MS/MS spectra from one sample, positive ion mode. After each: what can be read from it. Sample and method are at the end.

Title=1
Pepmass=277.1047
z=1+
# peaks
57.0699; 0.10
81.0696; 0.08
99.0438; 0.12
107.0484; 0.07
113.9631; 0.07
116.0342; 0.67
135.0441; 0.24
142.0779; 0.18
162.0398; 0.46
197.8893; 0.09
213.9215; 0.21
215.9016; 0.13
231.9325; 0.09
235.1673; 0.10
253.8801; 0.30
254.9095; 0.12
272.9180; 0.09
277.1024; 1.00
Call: Small ions: 116.0342 C4H6NO3+, 99.0438 C5H7O2+, 81.0696 C6H9+, 57.0699 C4H9+. Retention time: 1.4 min.

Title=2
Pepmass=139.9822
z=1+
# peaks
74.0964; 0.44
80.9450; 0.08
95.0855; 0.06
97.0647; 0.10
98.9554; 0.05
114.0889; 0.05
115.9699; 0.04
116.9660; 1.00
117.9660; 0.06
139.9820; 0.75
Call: Reads as inorganic or metal-containing ion. This scan alone may not settle the call. Retention time: 1.8 min.

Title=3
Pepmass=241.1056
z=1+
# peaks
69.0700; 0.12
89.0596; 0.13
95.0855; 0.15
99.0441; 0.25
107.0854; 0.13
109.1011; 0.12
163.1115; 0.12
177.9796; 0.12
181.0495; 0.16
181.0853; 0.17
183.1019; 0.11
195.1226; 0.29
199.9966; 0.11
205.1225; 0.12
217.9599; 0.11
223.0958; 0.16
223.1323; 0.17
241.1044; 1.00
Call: Mass differences fit H2O to 223.0958, C2H4O2 to 181.0853. Small ions: 163.1115 C11H15O+, 109.1011 C8H13+, 107.0854 C8H11+, 99.0441 C5H7O2+, 95.0855 C7H11+, 89.0596 C4H9O2+, 69.0700 C5H9+. Commonly read as 89.0596 (polyethylene glycol unit), though other structures fit. Retention time: 1.5 min.

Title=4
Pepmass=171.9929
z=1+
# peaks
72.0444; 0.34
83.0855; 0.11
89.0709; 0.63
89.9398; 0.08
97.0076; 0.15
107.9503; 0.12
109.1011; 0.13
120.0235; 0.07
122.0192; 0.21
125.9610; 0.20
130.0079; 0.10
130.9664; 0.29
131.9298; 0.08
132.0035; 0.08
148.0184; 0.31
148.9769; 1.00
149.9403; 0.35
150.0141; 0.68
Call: Reads as inorganic or metal-containing ion. Retention time: 1.6 min.

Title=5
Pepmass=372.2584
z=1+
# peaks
89.0597; 1.00 "C4H9O2+"
103.0387; 0.05 "C4H7O3+"
133.0859; 0.91 "C6H13O3+"
147.0647; 0.05 "C6H11O4+"
177.1122; 0.29 "C8H17O4+"
185.0813; 0.05 "C9H13O4+"
239.1484; 0.04 "C10H23O6+"
283.1747; 0.05 "C12H27O7+ (C4H11NO lost)"
325.1936; 0.05
327.2010; 1.00 "C14H31O8+ (C2H7N lost)"
328.2043; 0.09
372.2582; 0.20 "C16H38NO8+ (precursor)"
Call: Likely formula C16H34O8 ([M+NH4]+, ion C16H38NO8+). Class: Organooxygen compounds. Retention time: 1.8 min.
Structure candidates for C16H34O8 [M+NH4]+, most likely first: 30% CCOCCOCCOCCOCCOCCOCCOCCO; 5% CCC(O)COCCOCCOCCOCCOCCOCCO; 65% other

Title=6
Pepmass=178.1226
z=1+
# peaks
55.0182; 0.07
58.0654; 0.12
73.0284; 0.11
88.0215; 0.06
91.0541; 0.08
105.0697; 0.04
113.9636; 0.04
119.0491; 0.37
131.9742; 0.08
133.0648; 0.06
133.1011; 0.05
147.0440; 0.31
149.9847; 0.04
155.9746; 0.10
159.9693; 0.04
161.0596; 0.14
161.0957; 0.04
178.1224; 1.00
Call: Ion formula C11H16NO+; adduct and structure open. Retention time: 1.5 min.

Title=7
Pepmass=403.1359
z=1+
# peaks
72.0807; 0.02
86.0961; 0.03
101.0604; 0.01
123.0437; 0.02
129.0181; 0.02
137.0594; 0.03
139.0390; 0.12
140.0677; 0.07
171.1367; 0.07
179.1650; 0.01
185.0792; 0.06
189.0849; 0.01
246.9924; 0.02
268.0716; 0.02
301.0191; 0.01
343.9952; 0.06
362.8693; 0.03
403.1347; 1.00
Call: Small ions: 139.0390 C7H7O3+, 129.0181 C5H5O4+, 123.0437 C7H7O2+, 86.0961 C5H12N+, 72.0807 C4H10N+. Commonly read as 86.0961 (leucine or isoleucine immonium), though other structures fit. Retention time: 1.5 min.

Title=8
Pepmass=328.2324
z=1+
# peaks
87.0440; 0.07 "C4H7O2+"
89.0596; 1.00 "C4H9O2+"
95.0858; 0.05 "C7H11+"
103.0390; 0.21 "C4H7O3+"
133.0859; 0.60 "C6H13O3+"
177.1121; 0.20 "C8H17O4+"
185.0807; 0.20
208.8828; 0.07
226.8938; 0.11
236.8778; 0.07
254.8891; 0.07
264.8728; 0.29
265.1264; 0.10
267.0513; 0.07
282.8829; 0.19
283.1749; 0.36 "C12H27O7+ (C2H7N lost)"
304.9011; 0.10
309.1677; 0.06
Call: Likely formula C14H30O7 ([M+NH4]+, ion C14H34NO7+). Class: Organooxygen compounds. This scan alone may not settle the call. Retention time: 1.8 min.
Structure candidates for C14H30O7 [M+NH4]+, most likely first: 31% CCOCCOCCOCCOCCOCCOCCO; 3% CCC(O)COCCOCCOCCOCCOCCO; 66% other

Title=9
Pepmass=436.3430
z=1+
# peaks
57.0702; 0.10 "C4H9+"
71.0857; 0.21 "C5H11+"
89.0598; 0.04
149.0233; 1.00 "C8H5O3+"
167.0337; 0.26 "C8H7O4+"
304.1406; 0.08
Call: Likely formula C26H42O4 ([M+NH4]+, ion C26H46NO4+). Class: Benzene and substituted derivatives. Retention time: 1.6 min.
Structure candidates for C26H42O4 [M+NH4]+, most likely first: 11% Dinonyl phthalate, CCCCCCCCCOC(=O)c1ccccc1C(=O)OCCCCCCCCC; 5% Octyl decyl phthalate, CCCCCCCCCCOC(=O)c1ccccc1C(=O)OCCCCCCCC; 4% 1-O-heptyl 2-O-undecyl benzene-1,2-dicarboxylate, CCCCCCCCCCCOC(=O)c1ccccc1C(=O)OCCCCCCC; 3% bis(2-ethylheptyl) benzene-1,2-dicarboxylate, CCCCCC(CC)COC(=O)c1ccccc1C(=O)OCC(CC)CCCCC; 77% other

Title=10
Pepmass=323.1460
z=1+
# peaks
59.0493; 0.01 "C3H7O+"
81.0698; 0.01 "C6H9+"
87.0440; 0.02 "C4H7O2+"
95.0854; 0.03 "C7H11+"
101.0595; 0.01 "C5H9O2+"
139.0390; 0.01 "C7H7O3+"
185.0810; 0.01 "C9H13O4+"
185.1167; 0.02 "C10H17O3+"
203.1275; 0.01 "C10H19O4+"
223.0935; 0.01 "C10H16NaO4+"
233.1141; 0.01 "C12H18NaO3+ (C3H6O3 lost)"
241.1427; 0.01 "C13H21O4+ (C2H3NaO2 lost)"
255.0314; 0.02
265.1046; 0.04 "C12H18NaO5+ (C3H6O lost)"
299.9981; 0.03
304.1436; 0.02
305.1355; 0.12 "C15H22NaO5+ (H2O lost)"
323.1461; 1.00 "C15H24NaO6+ (precursor)"
Call: Tentative composition C15H24NaO6+. Retention time: 1.5 min.

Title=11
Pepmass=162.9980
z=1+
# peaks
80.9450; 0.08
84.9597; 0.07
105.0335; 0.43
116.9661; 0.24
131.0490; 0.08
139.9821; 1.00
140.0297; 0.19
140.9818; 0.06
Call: Reads as inorganic or metal-containing ion. This scan alone may not settle the call. Retention time: 1.7 min.

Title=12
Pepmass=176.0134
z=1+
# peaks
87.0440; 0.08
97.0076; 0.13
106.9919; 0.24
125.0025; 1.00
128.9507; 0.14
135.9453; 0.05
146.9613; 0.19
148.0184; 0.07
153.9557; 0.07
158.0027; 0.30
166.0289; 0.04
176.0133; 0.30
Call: Mass differences fit H2O to 158.0027. Retention time: 1.7 min.

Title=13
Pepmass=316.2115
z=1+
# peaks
62.0603; 0.06 "C2H8NO+"
81.0699; 0.04 "C6H9+"
102.0914; 1.00 "C5H12NO+"
115.0389; 0.04 "C5H7O3+"
123.1168; 0.23 "C9H15+"
149.0597; 0.09 "C9H9O2+"
150.0632; 0.08
209.0808; 0.04
216.1231; 0.09 "C10H18NO4+"
316.2116; 0.88 "C16H30NO5+ (precursor)"
Call: Likely formula C16H29NO5 ([M+H]+, ion C16H30NO5+). Retention time: 1.5 min.
Structure candidates for C16H29NO5 [M+H]+, most likely first: 11% COC(=O)CCC(=O)OCCN1C(C)(C)CC(O)CC1(C)C; 3% CC1(C)CC(OC(=O)CCCC(=O)O)CC(C)(C)N1CCO (in silico); 3% COC(=O)CCC(=O)OC1CC(C)(C)N(CCO)C(C)(C)C1 (in silico); 83% other

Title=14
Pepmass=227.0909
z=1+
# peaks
71.0491; 0.18 "C4H7O+"
90.9767; 0.18
95.0854; 0.20 "C7H11+"
99.0441; 0.23 "C5H7O2+"
100.1121; 0.44
107.0855; 0.18 "C8H11+"
109.1012; 0.40 "C8H13+"
123.0804; 0.24 "C8H11O+"
125.0960; 0.40 "C8H13O+"
151.1117; 0.18
163.9400; 0.28
167.0702; 1.00 "C9H11O3+ (C2H4O2 lost)"
178.0625; 0.28 "C10H10O3+•"
181.9507; 0.18
183.0309; 0.17
209.0806; 0.40 "C11H13O4+ (H2O lost)"
209.1507; 0.30
227.0903; 0.49 "C11H15O5+ (precursor)"
Call: Likely formula C11H14O5 ([M+H]+, ion C11H15O5+). Retention time: 1.7 min.

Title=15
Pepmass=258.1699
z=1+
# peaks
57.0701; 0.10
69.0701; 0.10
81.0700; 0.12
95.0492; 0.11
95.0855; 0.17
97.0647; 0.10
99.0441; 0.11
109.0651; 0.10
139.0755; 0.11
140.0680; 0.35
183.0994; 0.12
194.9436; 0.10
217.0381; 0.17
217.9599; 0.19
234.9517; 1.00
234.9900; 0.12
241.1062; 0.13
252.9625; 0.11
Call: Tentative composition C13H24NO4+. Much of the strong signal is not assigned to this ion. Retention time: 1.6 min.

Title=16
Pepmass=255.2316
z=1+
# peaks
57.0702; 0.30 "C4H9+"
69.0699; 0.22 "C5H9+"
71.0856; 0.21 "C5H11+"
81.0699; 0.21 "C6H9+"
83.0855; 0.22 "C6H11+"
93.0698; 0.14 "C7H9+"
95.0856; 0.21 "C7H11+"
97.1012; 0.15 "C7H13+"
109.1012; 0.13 "C8H13+"
121.1012; 0.16 "C9H13+"
135.1167; 0.18 "C10H15+"
149.1325; 0.16
185.0812; 0.13
202.0493; 0.16
211.0544; 0.43
219.2108; 0.16 "C16H27+ (2 H2O lost)"
233.0107; 1.00
251.0211; 0.16
Call: Ion formula C16H31O2+; adduct and structure open. Retention time: 1.7 min.

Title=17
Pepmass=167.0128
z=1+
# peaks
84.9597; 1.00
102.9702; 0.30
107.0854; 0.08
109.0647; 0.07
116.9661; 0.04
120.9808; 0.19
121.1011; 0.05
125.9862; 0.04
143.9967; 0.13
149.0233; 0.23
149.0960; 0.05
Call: Reads as inorganic or metal-containing ion. This scan alone may not settle the call. Retention time: 1.5 min.

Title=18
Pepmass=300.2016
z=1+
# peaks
89.0597; 1.00 "C4H9O2+"
133.0859; 0.61 "C6H13O3+"
153.0546; 0.04 "C8H9O3+"
177.1120; 0.19
185.0808; 0.25
202.0491; 0.04
211.0545; 0.05
223.0546; 0.10
232.0598; 0.05
259.0652; 0.30
268.0702; 0.34
277.0758; 0.05
281.1350; 0.07
283.1750; 0.71 "C12H27O7+ (NH3 lost)"
284.1785; 0.05
Call: Tentatively Hexaethylene glycol, OCCOCCOCCOCCOCCOCCO (C12H26O7, [M+NH4]+). Retention time: 1.5 min.
Structure candidates for C12H26O7 [M+NH4]+, most likely first: 65% Hexaethylene glycol, OCCOCCOCCOCCOCCOCCO; 35% other

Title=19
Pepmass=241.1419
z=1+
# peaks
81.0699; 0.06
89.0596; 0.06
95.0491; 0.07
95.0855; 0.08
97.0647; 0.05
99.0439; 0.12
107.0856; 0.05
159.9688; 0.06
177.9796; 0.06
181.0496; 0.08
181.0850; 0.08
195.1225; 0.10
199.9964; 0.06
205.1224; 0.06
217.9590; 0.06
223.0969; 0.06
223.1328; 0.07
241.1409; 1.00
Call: Small ions: 107.0856 C8H11+, 99.0439 C5H7O2+, 97.0647 C6H9O+, 95.0855 C7H11+, 95.0491 C6H7O+, 89.0596 C4H9O2+, 81.0699 C6H9+. Commonly read as 89.0596 (polyethylene glycol unit), though other structures fit. Retention time: 1.7 min.

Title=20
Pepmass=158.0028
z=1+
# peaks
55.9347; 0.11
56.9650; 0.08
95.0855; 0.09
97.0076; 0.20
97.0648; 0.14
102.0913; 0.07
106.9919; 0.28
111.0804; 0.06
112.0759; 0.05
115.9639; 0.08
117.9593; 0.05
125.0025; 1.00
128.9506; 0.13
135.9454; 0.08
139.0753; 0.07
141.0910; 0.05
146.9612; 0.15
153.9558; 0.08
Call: No annotation. Retention time: 1.5 min.

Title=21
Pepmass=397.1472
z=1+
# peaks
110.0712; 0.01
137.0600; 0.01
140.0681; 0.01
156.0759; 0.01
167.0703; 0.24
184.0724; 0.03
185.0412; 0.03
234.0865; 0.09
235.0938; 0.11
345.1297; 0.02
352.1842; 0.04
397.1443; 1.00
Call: Mass differences fit C6H10O5 to 235.0938. Small ions: 167.0703 C9H11O3+, 137.0600 C8H9O2+. Retention time: 1.6 min.

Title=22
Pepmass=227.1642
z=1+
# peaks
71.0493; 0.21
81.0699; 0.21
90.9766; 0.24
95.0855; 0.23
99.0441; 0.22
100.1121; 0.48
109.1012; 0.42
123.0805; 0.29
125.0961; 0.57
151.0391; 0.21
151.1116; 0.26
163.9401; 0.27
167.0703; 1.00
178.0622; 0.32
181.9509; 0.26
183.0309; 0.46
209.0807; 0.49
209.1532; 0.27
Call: Likely formula C13H22O3 ([M+H]+, ion C13H23O3+). Retention time: 1.6 min.

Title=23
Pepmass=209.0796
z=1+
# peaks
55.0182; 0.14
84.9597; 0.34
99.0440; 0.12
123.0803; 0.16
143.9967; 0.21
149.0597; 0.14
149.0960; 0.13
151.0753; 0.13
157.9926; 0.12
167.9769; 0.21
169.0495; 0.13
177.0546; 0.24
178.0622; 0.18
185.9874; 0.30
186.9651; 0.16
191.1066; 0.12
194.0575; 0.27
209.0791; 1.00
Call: Mass differences fit CH4O to 177.0546, C3H2O3 to 123.0803. Small ions: 169.0495 C8H9O4+, 151.0753 C9H11O2+, 149.0960 C10H13O+, 123.0803 C8H11O+, 99.0440 C5H7O2+, 55.0182 C3H3O+. Retention time: 1.5 min.

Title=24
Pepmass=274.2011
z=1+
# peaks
69.0336; 0.15 "C4H5O+"
81.0699; 0.16 "C6H9+"
95.0488; 0.35 "C6H7O+"
95.0855; 0.36 "C7H11+"
97.0647; 0.44 "C6H9O+"
99.0440; 0.37 "C5H7O2+"
109.0649; 0.14 "C7H9O+"
137.0594; 0.16 "C8H9O2+"
149.0599; 0.15 "C9H9O2+"
153.0907; 0.46
185.1174; 0.91 "C10H17O3+ (C4H11NO lost)"
210.9504; 0.35
211.1329; 0.67 "C12H19O3+ (C2H9NO lost)"
213.0906; 0.14
214.0949; 0.31
232.9300; 0.29
242.0889; 0.39
274.2009; 1.00 "C14H28NO4+ (precursor)"
Call: Likely formula C14H24O4 ([M+NH4]+, ion C14H28NO4+). Retention time: 1.7 min.

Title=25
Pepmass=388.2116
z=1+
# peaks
84.0807; 0.20 "C5H10N+"
87.0439; 0.24 "C4H7O2+"
89.0599; 0.43
97.9544; 0.11
105.0334; 0.15 "C7H5O+"
118.0861; 1.00 "C5H12NO2+"
123.0437; 0.11 "C7H7O2+"
130.0865; 0.16 "C6H12NO2+"
133.0858; 0.25
149.0234; 0.18 "C8H5O3+"
163.0752; 0.22 "C10H11O2+"
185.0809; 0.66 "C9H13O4+"
186.8397; 0.12
227.1252; 0.14
271.1183; 0.14
341.0284; 0.11
353.0134; 0.18
364.9077; 0.13
Call: Ion formula C22H30NO5+; adduct and structure open. This scan alone may not settle the call. Retention time: 1.5 min.

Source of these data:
Source given for the study: built environment
Mass spectrometer: Q Exactive
Material: wood surface swab
Setting: office building
Extract: 50% ethanol
Method: C18 positive ESI Q Exactive Plus
Surface location: couch_Rarmrest
Title: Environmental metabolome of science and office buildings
Tags: built environment
